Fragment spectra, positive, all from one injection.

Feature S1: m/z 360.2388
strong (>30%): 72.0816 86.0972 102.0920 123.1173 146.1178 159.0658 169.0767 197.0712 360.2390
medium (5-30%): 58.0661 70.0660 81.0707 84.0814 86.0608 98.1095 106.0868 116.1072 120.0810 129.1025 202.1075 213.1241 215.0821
Ion C18H34NO6+, likely [M+H]+ of C18H33NO6; structure open. This scan alone may not settle the call. It comes off at 167 s.
Annotated peaks: 360.2390 precursor | 202.1075 C9H16NO4+ (C9H18O2 lost) | 159.0658 C7H11O4+ | 146.1178 C7H16NO2+ | 123.1173 C9H15+ | 120.0810 C8H10N+ | 116.1072 C6H14NO+ | 106.0868 C4H12NO2+ | 102.0920 C5H12NO+ | 86.0972 C5H12N+ | 86.0608 C4H8NO+ | 84.0814 C5H10N+ | 81.0707 C6H9+ | 72.0816 C4H10N+ | 70.0660 C4H8N+ | 58.0661 C3H8N+

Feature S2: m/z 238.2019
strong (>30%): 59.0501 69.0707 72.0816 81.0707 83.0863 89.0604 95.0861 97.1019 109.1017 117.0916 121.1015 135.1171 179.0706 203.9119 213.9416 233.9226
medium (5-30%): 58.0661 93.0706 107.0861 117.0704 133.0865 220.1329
Tentative composition C11H28NO4+. The call may need more than this one scan. It comes off at 167 s.
Annotated peaks: 135.1171 C10H15+ (CH13NO4 lost) | 121.1015 C9H13+ (C2H15NO4 lost) | 117.0916 C6H13O2+ (C5H15NO2 lost) | 109.1017 C8H13+ (C3H15NO4 lost) | 107.0861 C8H11+ (C3H17NO4 lost) | 97.1019 C7H13+ (C4H15NO4 lost) | 95.0861 C7H11+ (C4H17NO4 lost) | 93.0706 C7H9+ (C4H19NO4 lost) | 89.0604 C4H9O2+ (C7H19NO2 lost) | 83.0863 C6H11+ (C5H17NO4 lost) | 81.0707 C6H9+ (C5H19NO4 lost) | 69.0707 C5H9+ (C6H19NO4 lost) | 59.0501 C3H7O+ (C8H21NO3 lost)

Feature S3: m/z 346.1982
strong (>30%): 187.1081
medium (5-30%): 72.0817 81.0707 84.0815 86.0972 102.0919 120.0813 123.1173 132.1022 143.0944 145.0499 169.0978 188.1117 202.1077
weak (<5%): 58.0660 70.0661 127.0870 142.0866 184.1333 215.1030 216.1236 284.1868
Tentative composition C15H28N3O6+. The call may need more than this one scan. It comes off at 166 s.
Annotated peaks: 216.1236 C10H18NO4+ (C5H10N2O2 lost) | 215.1030 C9H15N2O4+ (C6H13NO2 lost) | 202.1077 C9H16NO4+ (C6H12N2O2 lost) | 187.1081 C8H15N2O3+ (C7H13NO3 lost) | 169.0978 C8H13N2O2+ (C7H15NO4 lost) | 145.0499 C6H9O4+ | 142.0866 C7H12NO2+ | 132.1022 C6H14NO2+ | 127.0870 C6H11N2O+ | 123.1173 C9H15+ | 120.0813 C8H10N+ | 102.0919 C5H12NO+ | 86.0972 C5H12N+ | 84.0815 C5H10N+ | 81.0707 C6H9+ | 72.0817 C4H10N+ | 58.0660 C3H8N+

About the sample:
Sample origin: Mus musculus
Mass spectrometer: Q Exactive Plus
Study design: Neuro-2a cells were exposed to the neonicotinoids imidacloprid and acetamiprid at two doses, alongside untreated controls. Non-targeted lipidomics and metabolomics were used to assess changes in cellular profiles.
Treatment: acetamiprid
Material: cells
Strain: Neuro-2a
Title: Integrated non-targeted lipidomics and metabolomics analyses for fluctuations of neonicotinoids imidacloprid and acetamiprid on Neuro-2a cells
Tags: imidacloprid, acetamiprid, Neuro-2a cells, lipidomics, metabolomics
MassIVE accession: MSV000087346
